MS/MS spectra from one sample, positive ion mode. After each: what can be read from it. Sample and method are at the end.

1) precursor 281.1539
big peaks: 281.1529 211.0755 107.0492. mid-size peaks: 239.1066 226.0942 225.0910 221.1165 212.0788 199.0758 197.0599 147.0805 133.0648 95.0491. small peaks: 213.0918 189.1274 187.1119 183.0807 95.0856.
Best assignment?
Ion C19H21O2+, likely [M+H]+ of C19H20O2; structure open. (p = 0.77). tR 3.2 min.
Candidates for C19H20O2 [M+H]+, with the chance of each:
  0.07 Oc1ccc2cc1-c1cc(ccc1O)CCCC=CCC2 (in silico)
  0.04 Oc1ccc2cc1Oc1ccc(cc1)CCCC=CCC2
  0.89 none of these
Peaks:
  m/z 95.0491 C6H7O+
  m/z 95.0856 C7H11+
  m/z 107.0492 C7H7O+
  m/z 133.0648 C9H9O+
  m/z 147.0805 C10H11O+
  m/z 183.0807 C13H11O+
  m/z 187.1119 C13H15O+
  m/z 189.1274 C13H17O+
  m/z 197.0599 C13H9O2+
  m/z 199.0758 C13H11O2+
  m/z 211.0755 C14H11O2+
  m/z 213.0918 C14H13O2+
  m/z 225.0910 C15H13O2+
  m/z 239.1066 C16H15O2+
  m/z 281.1529 precursor

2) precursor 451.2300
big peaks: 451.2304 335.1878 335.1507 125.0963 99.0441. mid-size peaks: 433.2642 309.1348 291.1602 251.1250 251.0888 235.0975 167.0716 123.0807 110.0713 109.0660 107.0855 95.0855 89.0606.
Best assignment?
Likely CC(C)(c1ccc(OCC(O)CO)cc1)c1ccc(OCC(O)COCC(O)CO)cc1 (C24H34O8, [M+H]+). This scan alone may not settle the call. (p = 0.72). tR 3.3 min.
Candidates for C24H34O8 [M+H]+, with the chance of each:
  0.72 CC(C)(c1ccc(OCC(O)CO)cc1)c1ccc(OCC(O)COCC(O)CO)cc1
  0.28 none of these
Peaks:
  m/z 89.0606 C4H9O2+
  m/z 95.0855 C7H11+
  m/z 99.0441 C5H7O2+
  m/z 107.0855 C8H11+
  m/z 109.0660 C7H9O+
  m/z 235.0975 C13H15O4+
  m/z 291.1602 C17H23O4+
  m/z 309.1348 C16H21O6+
  m/z 335.1507 C18H23O6+
  m/z 335.1878 C19H27O5+
  m/z 451.2304 precursor

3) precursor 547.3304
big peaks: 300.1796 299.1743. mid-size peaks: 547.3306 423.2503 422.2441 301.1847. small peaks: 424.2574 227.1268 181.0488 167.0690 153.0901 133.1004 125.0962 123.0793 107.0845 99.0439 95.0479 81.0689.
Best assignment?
Ion C32H43N4O4+, likely [M+H]+ of C32H42N4O4; structure open. This scan alone may not settle the call. (p = 0.73). tR 3.5 min.
Peaks:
  m/z 299.1743 C18H23N2O2+
  m/z 423.2503 C27H35O4+
  m/z 424.2574 C25H34N3O3+
  m/z 547.3306 precursor

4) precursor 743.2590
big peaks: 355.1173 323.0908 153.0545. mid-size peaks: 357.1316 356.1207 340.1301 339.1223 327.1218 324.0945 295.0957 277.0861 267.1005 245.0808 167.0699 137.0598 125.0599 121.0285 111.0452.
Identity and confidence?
Small ions: 111.0452 C6H7O2+. Ranked ion formulas (unconfirmed): C37H43O16+, score 0.10. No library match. tR 3.4 min.

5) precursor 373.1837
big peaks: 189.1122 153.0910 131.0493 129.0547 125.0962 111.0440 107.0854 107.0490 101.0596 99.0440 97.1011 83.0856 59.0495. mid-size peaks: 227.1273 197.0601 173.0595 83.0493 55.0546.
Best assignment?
Losses from the precursor: C6H10O4 to 227.1273. Small ions: 107.0854 C8H11+, 97.1011 C7H13+, 83.0856 C6H11+, 59.0495 C3H7O+, 55.0546 C4H7+. Ranked ion formulas (unconfirmed): C18H29O8+, score 0.35. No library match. tR 3.3 min.

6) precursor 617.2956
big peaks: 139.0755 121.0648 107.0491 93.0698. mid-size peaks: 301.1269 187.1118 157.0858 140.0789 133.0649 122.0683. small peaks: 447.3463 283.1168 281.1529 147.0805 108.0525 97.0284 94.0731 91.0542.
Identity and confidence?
Ion formula probably C33H45O11+. (p = 0.79). tR 3.3 min.
Peaks:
  m/z 91.0542 C7H7+
  m/z 93.0698 C7H9+
  m/z 107.0491 C7H7O+
  m/z 121.0648 C8H9O+
  m/z 133.0649 C9H9O+
  m/z 139.0755 C8H11O2+
  m/z 157.0858 C8H13O3+
  m/z 187.1118 C13H15O+
  m/z 301.1269 C14H21O7+

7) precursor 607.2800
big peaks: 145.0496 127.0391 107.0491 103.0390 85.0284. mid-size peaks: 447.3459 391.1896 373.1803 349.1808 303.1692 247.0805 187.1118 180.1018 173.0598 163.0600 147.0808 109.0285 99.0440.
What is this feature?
Ion C31H43O12+, likely [M+H]+ of C31H42O12; structure open. (p = 0.89). tR 3.4 min.
Candidates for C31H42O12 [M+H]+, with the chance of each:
  0.13 CC(O)(CC(=O)O)CC(=O)OCC1OC(OC(CCCCc2ccc(O)cc2)CCc2ccc(O)cc2)C(O)C(O)C1O (in silico)
  0.87 none of these
Peaks:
  m/z 85.0284 C4H5O2+
  m/z 99.0440 C5H7O2+
  m/z 103.0390 C4H7O3+
  m/z 107.0491 C7H7O+
  m/z 109.0285 C6H5O2+
  m/z 127.0391 C6H7O3+
  m/z 145.0496 C6H9O4+
  m/z 147.0808 C10H11O+
  m/z 163.0600 C6H11O5+
  m/z 173.0598 C11H9O2+
  m/z 187.1118 C13H15O+
  m/z 247.0805 C10H15O7+
  m/z 349.1808 C23H25O3+

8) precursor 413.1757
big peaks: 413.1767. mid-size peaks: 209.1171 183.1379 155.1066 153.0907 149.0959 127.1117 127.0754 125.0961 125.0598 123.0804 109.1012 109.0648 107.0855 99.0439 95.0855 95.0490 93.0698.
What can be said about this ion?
Small ions: 109.1012 C8H13+, 107.0855 C8H11+, 95.0855 C7H11+, 93.0698 C7H9+. Ranked ion formulas (unconfirmed): C27H25O4+, score 0.15; C15H29N2O11+, score 0.10. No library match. tR 3.3 min.

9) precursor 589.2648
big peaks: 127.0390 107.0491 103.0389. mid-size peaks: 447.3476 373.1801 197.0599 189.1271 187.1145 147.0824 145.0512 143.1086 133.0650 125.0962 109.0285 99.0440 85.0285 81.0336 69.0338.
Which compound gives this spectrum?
Ion formula probably C31H41O11+. This scan alone may not settle the call. (p = 0.89). tR 3.4 min.
Peaks:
  m/z 69.0338 C4H5O+
  m/z 81.0336 C5H5O+
  m/z 85.0285 C4H5O2+
  m/z 99.0440 C5H7O2+
  m/z 103.0389 C4H7O3+
  m/z 107.0491 C7H7O+
  m/z 109.0285 C6H5O2+
  m/z 127.0390 C6H7O3+
  m/z 133.0650 C9H9O+
  m/z 189.1271 C13H17O+
  m/z 197.0599 C13H9O2+

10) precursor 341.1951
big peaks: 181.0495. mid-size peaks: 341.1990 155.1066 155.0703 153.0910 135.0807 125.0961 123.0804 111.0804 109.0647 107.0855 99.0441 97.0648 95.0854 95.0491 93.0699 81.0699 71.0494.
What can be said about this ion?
Ion formula probably C18H29O6+. (p = 0.63). tR 3.3 min.
Peaks:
  m/z 71.0494 C4H7O+
  m/z 81.0699 C6H9+
  m/z 93.0699 C7H9+
  m/z 95.0491 C6H7O+
  m/z 95.0854 C7H11+
  m/z 97.0648 C6H9O+
  m/z 99.0441 C5H7O2+
  m/z 107.0855 C8H11+
  m/z 109.0647 C7H9O+
  m/z 111.0804 C7H11O+
  m/z 135.0807 C9H11O+
  m/z 153.0910 C9H13O2+
  m/z 155.0703 C8H11O3+
  m/z 155.1066 C9H15O2+
  m/z 181.0495 C9H9O4+
  m/z 341.1990 precursor

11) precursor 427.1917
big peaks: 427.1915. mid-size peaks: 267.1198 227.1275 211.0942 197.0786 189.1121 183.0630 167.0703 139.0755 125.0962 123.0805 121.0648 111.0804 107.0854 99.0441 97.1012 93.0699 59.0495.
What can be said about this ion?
Small ions: 107.0854 C8H11+, 97.1012 C7H13+, 93.0699 C7H9+, 59.0495 C3H7O+. Ranked ion formulas (unconfirmed): C19H32NaO9+, score 0.10. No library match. tR 3.4 min.

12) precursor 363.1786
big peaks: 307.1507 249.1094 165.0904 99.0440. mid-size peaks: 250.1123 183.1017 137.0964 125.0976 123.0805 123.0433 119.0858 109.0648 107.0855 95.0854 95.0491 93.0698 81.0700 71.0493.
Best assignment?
Ion formula probably C20H27O6+. (p = 0.75). tR 3.2 min.
Peaks:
  m/z 71.0493 C4H7O+
  m/z 81.0700 C6H9+
  m/z 93.0698 C7H9+
  m/z 95.0491 C6H7O+
  m/z 95.0854 C7H11+
  m/z 99.0440 C5H7O2+
  m/z 107.0855 C8H11+
  m/z 109.0648 C7H9O+
  m/z 119.0858 C9H11+
  m/z 123.0433 C7H7O2+
  m/z 137.0964 C9H13O+
  m/z 165.0904 C10H13O2+
  m/z 183.1017 C10H15O3+

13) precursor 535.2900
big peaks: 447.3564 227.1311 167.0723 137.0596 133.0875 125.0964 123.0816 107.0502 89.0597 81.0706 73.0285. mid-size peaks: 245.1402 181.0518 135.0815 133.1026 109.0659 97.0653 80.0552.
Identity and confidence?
Small ions: 135.0815 C9H11O+, 109.0659 C7H9O+, 107.0502 C7H7O+, 89.0597 C4H9O2+, 81.0706 C6H9+, 73.0285 C3H5O2+. No confident formula. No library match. tR 3.4 min.

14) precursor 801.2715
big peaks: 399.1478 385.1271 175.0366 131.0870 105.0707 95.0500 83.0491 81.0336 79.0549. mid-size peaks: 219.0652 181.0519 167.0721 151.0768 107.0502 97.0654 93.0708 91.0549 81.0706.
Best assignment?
Tentatively COc1cc(C(O)C(CO)Oc2ccc(C(O)C(CO)Oc3c(OC)cc(C4Oc5c(OC)cc(C=CC=O)cc5C4CO)cc3OC)cc2OC)ccc1O (C41H46O15, [M+Na]+). This scan alone may not settle the call. (p = 0.58). tR 3.4 min.
Candidates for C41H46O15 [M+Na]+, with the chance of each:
  0.58 COc1cc(C(O)C(CO)Oc2ccc(C(O)C(CO)Oc3c(OC)cc(C4Oc5c(OC)cc(C=CC=O)cc5C4CO)cc3OC)cc2OC)ccc1O
  0.42 none of these
Peaks:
  m/z 79.0549 C6H7+
  m/z 81.0336 C5H5O+
  m/z 81.0706 C6H9+
  m/z 83.0491 C5H7O+
  m/z 91.0549 C7H7+
  m/z 93.0708 C7H9+
  m/z 95.0500 C6H7O+
  m/z 97.0654 C6H9O+
  m/z 105.0707 C8H9+
  m/z 107.0502 C7H7O+
  m/z 175.0366 C8H8NaO3+
  m/z 219.0652 C12H11O4+

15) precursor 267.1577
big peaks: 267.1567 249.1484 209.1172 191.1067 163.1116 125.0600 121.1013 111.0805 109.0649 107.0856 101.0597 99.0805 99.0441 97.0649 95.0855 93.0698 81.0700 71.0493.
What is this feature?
Ion formula probably C15H23O4+. (p = 0.85). tR 3.3 min.
Peaks:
  m/z 71.0493 C4H7O+
  m/z 81.0700 C6H9+
  m/z 93.0698 C7H9+
  m/z 95.0855 C7H11+
  m/z 97.0649 C6H9O+
  m/z 99.0441 C5H7O2+
  m/z 99.0805 C6H11O+
  m/z 101.0597 C5H9O2+
  m/z 107.0856 C8H11+
  m/z 109.0649 C7H9O+
  m/z 111.0805 C7H11O+
  m/z 125.0600 C7H9O2+
  m/z 163.1116 C11H15O+
  m/z 191.1067 C12H15O2+
  m/z 209.1172 C12H17O3+
  m/z 249.1484 C15H21O3+
  m/z 267.1567 precursor

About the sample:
Organism: Homo sapiens
Acquired on: Q Exactive
Preparation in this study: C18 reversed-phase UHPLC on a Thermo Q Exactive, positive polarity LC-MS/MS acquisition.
Material: feces
Method: C18 RP-UHPLC, positive mode, Q Exactive
Dataset: ONR HumanStudy
